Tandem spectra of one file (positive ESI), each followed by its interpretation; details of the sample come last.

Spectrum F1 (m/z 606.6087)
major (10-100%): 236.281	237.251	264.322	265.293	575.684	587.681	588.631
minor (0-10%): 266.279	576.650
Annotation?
Tentative composition C40H78NO2+. What was isolated is the M+2 isotope of that ion. RT 24.6 min.

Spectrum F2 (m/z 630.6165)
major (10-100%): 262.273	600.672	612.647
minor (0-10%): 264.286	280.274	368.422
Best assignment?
Composition C42H80NO2+; not identified further. A better scan would help confirm this. Some main peaks are unassigned, so the spectrum may be mixed. RT 24.7 min.

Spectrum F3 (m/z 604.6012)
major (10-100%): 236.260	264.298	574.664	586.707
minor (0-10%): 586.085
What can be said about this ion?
Tentative composition C40H78NO2+. A better scan would help confirm this. Some main peaks are unassigned, so the spectrum may be mixed. RT 24.7 min.

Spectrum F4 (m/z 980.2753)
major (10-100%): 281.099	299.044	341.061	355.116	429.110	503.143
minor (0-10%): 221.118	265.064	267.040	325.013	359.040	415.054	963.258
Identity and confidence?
C45H51NNaO22+; most likely C45H51NO22 as [M+Na]+. No structure assigned. A better scan would help confirm this. (p = 0.92). RT 24.7 min.
Assigned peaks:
359.040: C17H11O9+
341.061: C16H14NaO7+
281.099: C12H18NaO6+
221.118: C13H17O3+

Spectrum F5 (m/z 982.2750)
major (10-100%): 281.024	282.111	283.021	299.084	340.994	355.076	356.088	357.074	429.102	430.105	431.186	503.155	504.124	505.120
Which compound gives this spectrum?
Tentative composition C43H52NO25+. A better scan would help confirm this. (p = 0.73). RT 24.7 min.
Assigned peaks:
504.124: C34H18NO4+
503.155: C25H27O11+
431.186: C27H27O5+
429.102: C18H21O12+
357.074: C22H13O5+
356.088: C19H16O7+•
282.111: C17H16NO3+

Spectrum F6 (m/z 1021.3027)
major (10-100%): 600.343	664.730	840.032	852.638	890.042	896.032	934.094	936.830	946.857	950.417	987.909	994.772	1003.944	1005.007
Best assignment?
Tentative composition C47H54N2NaO22+. Another ion of the same compound would help confirm this. Some main peaks are unassigned, so the spectrum may be mixed. RT 24.7 min.

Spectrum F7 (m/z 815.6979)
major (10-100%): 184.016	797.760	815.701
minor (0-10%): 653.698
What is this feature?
Likely the lipid PE-Cer 45:1;O2 (C47H95N2O6P, [M+H]+). (p = 0.72). RT 24.8 min.
Assigned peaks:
815.701: C47H96N2O6P+ (precursor)
184.016: C7H7NO3P+

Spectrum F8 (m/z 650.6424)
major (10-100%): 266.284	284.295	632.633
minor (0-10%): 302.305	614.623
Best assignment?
A weak lead: Cer 42:1;O2, C42H83NO3, [M+H]+. (p = 0.67). RT 24.8 min.
Assigned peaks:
632.633: C42H82NO2+ (H2O lost)
614.623: C42H80NO+ (2 H2O lost)
302.305: C18H40NO2+
284.295: C18H38NO+
266.284: C18H36N+

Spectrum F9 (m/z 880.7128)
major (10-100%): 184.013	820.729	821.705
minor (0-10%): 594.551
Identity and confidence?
Likely the lipid PC O-44:4 (C52H98NO7P, [M+H]+). A better scan would help confirm this. (p = 0.75). RT 24.9 min.

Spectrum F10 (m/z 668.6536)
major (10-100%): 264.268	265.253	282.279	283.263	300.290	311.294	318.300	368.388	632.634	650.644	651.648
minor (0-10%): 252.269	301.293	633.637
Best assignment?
Likely the lipid Cer 42:0;O3 (C42H85NO4, [M+H]+). (p = 0.75). RT 24.9 min.
Assigned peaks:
650.644: C42H84NO3+ (H2O lost)
632.634: C42H82NO2+ (2 H2O lost)
368.388: C24H50NO+
318.300: C18H40NO3+
311.294: C20H39O2+
300.290: C18H38NO2+
283.263: C18H35O2+
282.279: C18H36NO+
265.253: C18H33O+
264.268: C18H34N+
252.269: C17H34N+

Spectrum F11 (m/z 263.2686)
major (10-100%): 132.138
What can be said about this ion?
Tentative composition C14H35N2O2+. (p = 0.74). RT 24.9 min.
Assigned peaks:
132.138: C7H18NO+ (C7H17NO lost)

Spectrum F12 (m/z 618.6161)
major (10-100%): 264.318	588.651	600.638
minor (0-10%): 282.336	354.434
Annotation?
Reads as inorganic or metal-containing ion. A better scan would help confirm this. (p = 0.78). RT 25.0 min.

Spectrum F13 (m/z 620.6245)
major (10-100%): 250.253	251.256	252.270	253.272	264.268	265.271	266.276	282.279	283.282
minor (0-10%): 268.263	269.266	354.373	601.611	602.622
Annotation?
Tentative composition C41H80NO2+. What was isolated is the M+2 isotope of that ion. RT 25.0 min.

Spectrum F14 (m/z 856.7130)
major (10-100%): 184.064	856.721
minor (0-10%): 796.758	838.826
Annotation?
Tentative composition C50H99NO7P+. A better scan would help confirm this. (p = 0.74). RT 25.0 min.

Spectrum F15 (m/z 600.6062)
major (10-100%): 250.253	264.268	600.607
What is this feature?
Tentative composition C41H78NO+. Another ion of the same compound would help confirm this. (p = 0.65). RT 25.0 min.
Assigned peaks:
600.607: C41H78NO+ (precursor)
264.268: C18H34N+
250.253: C17H32N+

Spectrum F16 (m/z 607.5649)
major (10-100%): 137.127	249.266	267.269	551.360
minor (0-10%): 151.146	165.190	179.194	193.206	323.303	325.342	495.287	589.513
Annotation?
Composition C39H75O4+; not identified further. A better scan would help confirm this. RT 25.1 min.

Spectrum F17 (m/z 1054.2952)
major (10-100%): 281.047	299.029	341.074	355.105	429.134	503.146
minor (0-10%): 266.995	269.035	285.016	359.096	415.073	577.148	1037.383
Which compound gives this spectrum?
Reads as siloxane background ion. A better scan would help confirm this. (p = 0.93). RT 25.1 min.

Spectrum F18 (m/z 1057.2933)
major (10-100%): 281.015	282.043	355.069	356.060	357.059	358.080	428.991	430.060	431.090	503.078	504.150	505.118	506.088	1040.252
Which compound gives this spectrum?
Reads as siloxane background ion. A better scan would help confirm this. (p = 0.93). RT 25.1 min.

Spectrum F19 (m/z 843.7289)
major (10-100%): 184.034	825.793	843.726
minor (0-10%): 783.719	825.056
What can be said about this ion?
Tentative composition C49H100N2O6P+. A better scan would help confirm this. Some main peaks are unassigned, so the spectrum may be mixed. RT 25.2 min.

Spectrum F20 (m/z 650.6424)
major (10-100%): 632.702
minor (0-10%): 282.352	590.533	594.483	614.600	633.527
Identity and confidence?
Composition C42H84NO3+; not identified further. A better scan would help confirm this. RT 25.3 min.

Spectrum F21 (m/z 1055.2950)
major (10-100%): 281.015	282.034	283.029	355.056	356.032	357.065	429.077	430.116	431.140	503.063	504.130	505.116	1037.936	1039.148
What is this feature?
Reads as siloxane background ion. A better scan would help confirm this. (p = 0.93). RT 25.3 min.

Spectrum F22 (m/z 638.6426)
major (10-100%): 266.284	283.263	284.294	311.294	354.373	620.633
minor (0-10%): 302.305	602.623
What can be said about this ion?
Likely the lipid Cer 41:0;O2 (C41H83NO3, [M+H]+). (p = 0.82). RT 25.3 min.
Assigned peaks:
620.633: C41H82NO2+ (H2O lost)
602.623: C41H80NO+ (2 H2O lost)
354.373: C23H48NO+
311.294: C20H39O2+
302.305: C18H40NO2+
284.294: C18H38NO+
283.263: C18H35O2+
266.284: C18H36N+

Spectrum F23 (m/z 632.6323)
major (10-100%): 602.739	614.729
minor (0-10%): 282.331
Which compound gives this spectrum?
Composition C42H82NO2+; not identified further. A better scan would help confirm this. Some main peaks are unassigned, so the spectrum may be mixed. RT 25.4 min.

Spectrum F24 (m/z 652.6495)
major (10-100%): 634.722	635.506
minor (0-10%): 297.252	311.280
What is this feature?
Tentative composition C42H84NO3+. What was isolated is the M+2 isotope of that ion. RT 25.4 min.

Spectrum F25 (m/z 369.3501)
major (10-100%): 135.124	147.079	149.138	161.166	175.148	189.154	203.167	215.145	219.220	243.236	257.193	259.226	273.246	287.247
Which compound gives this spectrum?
Composition C27H45+; not identified further. A better scan would help confirm this. RT 25.4 min.

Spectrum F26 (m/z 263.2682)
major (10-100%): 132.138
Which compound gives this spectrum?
Tentative composition C14H35N2O2+. (p = 0.74). RT 25.4 min.
Assigned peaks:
132.138: C7H18NO+ (C7H17NO lost)

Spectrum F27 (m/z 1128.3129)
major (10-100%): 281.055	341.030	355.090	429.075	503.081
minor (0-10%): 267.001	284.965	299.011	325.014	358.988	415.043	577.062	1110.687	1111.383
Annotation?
Reads as siloxane background ion. A better scan would help confirm this. (p = 0.93). RT 25.5 min.

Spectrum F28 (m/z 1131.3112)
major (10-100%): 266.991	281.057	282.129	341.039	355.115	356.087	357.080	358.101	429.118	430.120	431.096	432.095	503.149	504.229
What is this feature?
Reads as siloxane background ion. A better scan would help confirm this. (p = 0.93). RT 25.5 min.

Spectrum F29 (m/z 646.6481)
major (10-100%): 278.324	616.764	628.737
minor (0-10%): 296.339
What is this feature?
Tentative composition C43H84NO2+. A better scan would help confirm this. Some main peaks are unassigned, so the spectrum may be mixed. RT 25.6 min.

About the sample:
Sample origin: Homo sapiens
MS platform: LTQ Velos ETD
Study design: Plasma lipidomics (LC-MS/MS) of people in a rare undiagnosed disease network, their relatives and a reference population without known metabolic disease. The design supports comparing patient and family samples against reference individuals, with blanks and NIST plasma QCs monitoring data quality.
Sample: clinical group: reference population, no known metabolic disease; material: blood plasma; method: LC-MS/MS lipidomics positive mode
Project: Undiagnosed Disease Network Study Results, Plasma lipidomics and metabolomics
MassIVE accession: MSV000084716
